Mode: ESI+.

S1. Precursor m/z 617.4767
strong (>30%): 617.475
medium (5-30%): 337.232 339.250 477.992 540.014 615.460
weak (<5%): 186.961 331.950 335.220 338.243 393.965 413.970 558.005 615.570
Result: Best ion formula, uncertain: C36H66NaO6+. This scan alone may not settle the call. Observed at 5.8 min.

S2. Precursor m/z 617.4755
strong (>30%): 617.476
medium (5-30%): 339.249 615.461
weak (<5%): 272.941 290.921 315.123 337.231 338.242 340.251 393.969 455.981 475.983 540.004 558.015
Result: Best ion formula, uncertain: C36H66NaO6+. This scan alone may not settle the call. Observed at 5.8 min.

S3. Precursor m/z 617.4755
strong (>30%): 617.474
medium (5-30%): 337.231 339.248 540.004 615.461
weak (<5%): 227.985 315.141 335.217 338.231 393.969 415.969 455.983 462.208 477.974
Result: Best ion formula, uncertain: C36H66NaO6+. Observed at 5.8 min.

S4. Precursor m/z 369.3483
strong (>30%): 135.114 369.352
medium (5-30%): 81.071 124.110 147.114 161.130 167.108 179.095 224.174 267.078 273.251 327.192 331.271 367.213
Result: Best ion formula, uncertain: C27H45+. This spectrum alone may not be enough to confirm it. Observed at 5.8 min.

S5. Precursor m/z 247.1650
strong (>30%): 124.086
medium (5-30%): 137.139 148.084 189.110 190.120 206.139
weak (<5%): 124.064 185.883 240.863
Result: Best ion formula, uncertain: C12H19N6+. This scan alone may not settle the call. Observed at 5.9 min.
Annotated peaks: m/z 124.086 C6H10N3+; m/z 206.139 C10H16N5+

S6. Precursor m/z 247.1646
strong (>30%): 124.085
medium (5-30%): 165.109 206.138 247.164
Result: Best ion formula, uncertain: C12H19N6+. Observed at 5.9 min.
Annotated peaks: m/z 124.085 C6H10N3+; m/z 206.138 C10H16N5+; m/z 247.164 precursor

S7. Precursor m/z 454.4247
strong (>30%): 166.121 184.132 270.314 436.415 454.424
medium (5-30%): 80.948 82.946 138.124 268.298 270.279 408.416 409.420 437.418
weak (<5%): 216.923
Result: Tentatively 10-(octadecylamino)-10-oxodecanoic acid, CCCCCCCCCCCCCCCCCCNC(=O)CCCCCCCCC(=O)O or a related isomer (C28H55NO3, [M+H]+). Likely class: Fatty Acyls. Observed at 5.9 min.
Chance of each structure for C28H55NO3 [M+H]+: 10-(octadecylamino)-10-oxodecanoic acid, CCCCCCCCCCCCCCCCCCNC(=O)CCCCCCCCC(=O)O, p=0.63; not listed, p=0.37
Annotated peaks: m/z 166.121 C10H16NO+; m/z 184.132 C10H18NO2+; m/z 268.298 C18H38N+; m/z 270.279 C17H36NO+; m/z 270.314 C18H40N+; m/z 408.416 C27H54NO+; m/z 436.415 C28H54NO2+; m/z 454.424 precursor

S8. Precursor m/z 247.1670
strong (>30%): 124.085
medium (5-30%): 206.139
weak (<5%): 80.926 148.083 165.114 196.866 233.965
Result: Best ion formula, uncertain: C12H19N6+. Observed at 6.0 min.
Annotated peaks: m/z 124.085 C6H10N3+; m/z 165.114 C8H13N4+; m/z 206.139 C10H16N5+

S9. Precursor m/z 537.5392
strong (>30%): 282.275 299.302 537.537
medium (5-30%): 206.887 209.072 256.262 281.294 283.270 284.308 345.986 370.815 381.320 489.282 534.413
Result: Tentatively N-[2-(hexadecanoylamino)ethyl]hexadecanamide, CCCCCCCCCCCCCCCC(=O)NCCNC(=O)CCCCCCCCCCCCCCC or a related isomer (C34H68N2O2, [M+H]+). This scan alone may not settle the call. Observed at 6.0 min.
Chance of each structure for C34H68N2O2 [M+H]+: N-[2-(hexadecanoylamino)ethyl]hexadecanamide, CCCCCCCCCCCCCCCC(=O)NCCNC(=O)CCCCCCCCCCCCCCC, p=0.62; not listed, p=0.38
Annotated peaks: m/z 256.262 C16H34NO+; m/z 281.294 C18H37N2+; m/z 282.275 C18H36NO+; m/z 283.270 C17H35N2O+; m/z 299.302 C18H39N2O+; m/z 537.537 precursor

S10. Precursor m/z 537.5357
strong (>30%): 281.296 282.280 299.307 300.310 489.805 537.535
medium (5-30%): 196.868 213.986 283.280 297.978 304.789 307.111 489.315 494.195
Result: Best ion formula, uncertain: C34H69N2O2+. Observed at 6.0 min.

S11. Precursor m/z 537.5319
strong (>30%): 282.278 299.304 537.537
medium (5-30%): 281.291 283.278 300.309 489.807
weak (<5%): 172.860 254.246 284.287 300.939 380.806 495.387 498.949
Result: Tentatively N-[2-(hexadecanoylamino)ethyl]hexadecanamide, CCCCCCCCCCCCCCCC(=O)NCCNC(=O)CCCCCCCCCCCCCCC or a related isomer (C34H68N2O2, [M+H]+). Likely class: Fatty Acyls. This scan alone may not settle the call. Observed at 6.0 min.
Chance of each structure for C34H68N2O2 [M+H]+: N-[2-(hexadecanoylamino)ethyl]hexadecanamide, CCCCCCCCCCCCCCCC(=O)NCCNC(=O)CCCCCCCCCCCCCCC, p=0.63; not listed, p=0.37
Annotated peaks: m/z 254.246 C16H32NO+; m/z 282.278 C18H36NO+; m/z 299.304 C18H39N2O+; m/z 537.537 precursor

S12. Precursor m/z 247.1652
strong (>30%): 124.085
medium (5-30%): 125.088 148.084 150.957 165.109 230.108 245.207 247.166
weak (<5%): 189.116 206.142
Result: Best ion formula, uncertain: C12H19N6+. This scan alone may not settle the call. Observed at 6.0 min.
Annotated peaks: m/z 124.085 C6H10N3+; m/z 247.166 precursor

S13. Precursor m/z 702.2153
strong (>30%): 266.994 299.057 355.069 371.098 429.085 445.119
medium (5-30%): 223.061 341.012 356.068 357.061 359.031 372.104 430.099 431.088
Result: Likely siloxane background ion. Observed at 6.1 min.

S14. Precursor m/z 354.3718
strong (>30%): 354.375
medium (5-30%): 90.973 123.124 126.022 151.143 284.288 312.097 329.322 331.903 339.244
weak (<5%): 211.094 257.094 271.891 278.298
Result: Best ion formula, uncertain: C23H48NO+. This scan alone may not settle the call. Observed at 6.2 min.

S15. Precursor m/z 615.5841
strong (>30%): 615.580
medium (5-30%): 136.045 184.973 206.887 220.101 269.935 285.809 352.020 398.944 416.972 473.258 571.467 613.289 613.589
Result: The ion is C38H76N2NaO2+. This ion alone may not settle the call. Observed at 6.2 min.

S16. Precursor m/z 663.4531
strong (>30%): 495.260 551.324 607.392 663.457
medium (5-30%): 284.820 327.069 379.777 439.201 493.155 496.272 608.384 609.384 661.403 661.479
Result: C42H64O4P+; most likely C42H63O4P as [M+H]+. No structure assigned. Observed at 6.3 min.
Chance of each structure for C42H63O4P [M+H]+: Tris(2,4-di-tert-butylphenyl)phosphate, CC(C)(C)c1ccc(OP(=O)(Oc2ccc(C(C)(C)C)cc2C(C)(C)C)Oc2ccc(C(C)(C)C)cc2C(C)(C)C)c(C(C)(C)C)c1, p=0.32; tris(2,5-ditert-butylphenyl) phosphate, CC(C)(C)c1ccc(C(C)(C)C)c(OP(=O)(Oc2cc(C(C)(C)C)ccc2C(C)(C)C)Oc2cc(C(C)(C)C)ccc2C(C)(C)C)c1, p=0.03; not listed, p=0.65
Annotated peaks: m/z 439.201 C26H32O4P+; m/z 495.260 C30H40O4P+; m/z 551.324 C34H48O4P+; m/z 607.392 C38H56O4P+; m/z 663.457 precursor

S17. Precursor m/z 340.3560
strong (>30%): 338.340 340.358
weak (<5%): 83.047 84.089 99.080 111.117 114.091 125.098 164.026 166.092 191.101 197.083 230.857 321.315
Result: Best ion formula, uncertain: C22H46NO+. This scan alone may not settle the call. Observed at 6.3 min.

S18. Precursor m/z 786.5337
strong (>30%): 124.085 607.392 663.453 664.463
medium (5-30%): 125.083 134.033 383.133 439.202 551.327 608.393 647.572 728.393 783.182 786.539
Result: Best ion formula, uncertain: C42H77NO10P+. Likely class: Glycerophospholipids. This scan alone may not settle the call. Observed at 6.4 min.
Annotated peaks: m/z 551.327 C27H52O9P+; m/z 607.392 C31H60O9P+; m/z 608.393 C30H59NO9P+; m/z 663.453 C35H68O9P+; m/z 664.463 C38H67NO6P+

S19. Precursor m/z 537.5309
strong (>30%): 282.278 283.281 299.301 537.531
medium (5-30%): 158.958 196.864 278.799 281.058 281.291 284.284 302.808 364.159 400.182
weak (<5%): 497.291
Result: Best ion formula, uncertain: C34H69N2O2+. This spectrum alone may not be enough to confirm it. Observed at 6.6 min.
Chance of each structure for C34H68N2O2 [M+H]+: N-[2-(hexadecanoylamino)ethyl]hexadecanamide, CCCCCCCCCCCCCCCC(=O)NCCNC(=O)CCCCCCCCCCCCCCC, p=0.36; not listed, p=0.64
Annotated peaks: m/z 281.291 C18H37N2+; m/z 282.278 C18H36NO+; m/z 537.531 precursor

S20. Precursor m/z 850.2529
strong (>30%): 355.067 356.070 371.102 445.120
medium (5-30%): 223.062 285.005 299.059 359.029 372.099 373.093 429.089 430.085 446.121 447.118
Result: Likely siloxane background ion. Observed at 6.8 min.

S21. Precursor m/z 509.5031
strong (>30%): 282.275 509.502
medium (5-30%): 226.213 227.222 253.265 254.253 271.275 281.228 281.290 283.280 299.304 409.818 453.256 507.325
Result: The ion is C32H65N2O2+. This scan alone may not settle the call. Observed at 7.1 min.

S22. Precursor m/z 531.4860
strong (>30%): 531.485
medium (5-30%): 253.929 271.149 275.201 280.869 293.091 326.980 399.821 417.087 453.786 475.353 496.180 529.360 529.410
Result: The ion is C32H64N2NaO2+. This ion alone may not settle the call. Observed at 7.1 min.

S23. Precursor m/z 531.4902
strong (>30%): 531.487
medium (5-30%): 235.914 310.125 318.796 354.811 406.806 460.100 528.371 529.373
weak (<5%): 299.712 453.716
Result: The ion is C32H64N2NaO2+. This ion alone may not settle the call. Observed at 7.1 min.

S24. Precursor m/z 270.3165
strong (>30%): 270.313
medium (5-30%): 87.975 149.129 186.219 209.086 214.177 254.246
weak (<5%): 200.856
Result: Best ion formula, uncertain: C18H40N+. Observed at 7.1 min.

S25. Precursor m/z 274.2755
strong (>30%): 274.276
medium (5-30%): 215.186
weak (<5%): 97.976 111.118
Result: Best ion formula, uncertain: C16H36NO2+. This scan alone may not settle the call. Observed at 7.2 min.

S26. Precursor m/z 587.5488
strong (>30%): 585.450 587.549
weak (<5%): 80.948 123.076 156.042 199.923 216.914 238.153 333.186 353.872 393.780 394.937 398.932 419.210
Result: The ion is C36H72N2NaO2+. This ion alone may not settle the call. Observed at 7.4 min.

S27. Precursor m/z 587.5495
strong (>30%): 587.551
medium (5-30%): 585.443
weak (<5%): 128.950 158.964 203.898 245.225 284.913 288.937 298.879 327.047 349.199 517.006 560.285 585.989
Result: The ion is C36H72N2NaO2+. This ion alone may not settle the call. Observed at 7.5 min.

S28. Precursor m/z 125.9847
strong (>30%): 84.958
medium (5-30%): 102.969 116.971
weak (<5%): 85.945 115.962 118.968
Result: Likely inorganic or metal-containing ion. This scan alone may not settle the call. Observed at 7.6 min.

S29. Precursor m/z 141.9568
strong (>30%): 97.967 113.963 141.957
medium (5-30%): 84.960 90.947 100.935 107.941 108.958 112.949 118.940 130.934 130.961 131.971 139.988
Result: Likely inorganic or metal-containing ion. Observed at 7.6 min.

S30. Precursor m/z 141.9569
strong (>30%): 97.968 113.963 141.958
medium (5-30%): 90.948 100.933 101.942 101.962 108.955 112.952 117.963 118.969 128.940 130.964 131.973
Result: Likely inorganic or metal-containing ion. Observed at 7.6 min.

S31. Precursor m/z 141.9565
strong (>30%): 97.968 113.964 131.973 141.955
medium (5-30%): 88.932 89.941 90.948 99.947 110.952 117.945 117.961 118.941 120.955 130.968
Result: Likely inorganic or metal-containing ion. Observed at 7.6 min.

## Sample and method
Organism: Homo sapiens
Mass spectrometer: maXis
Study: DrugMetabolism
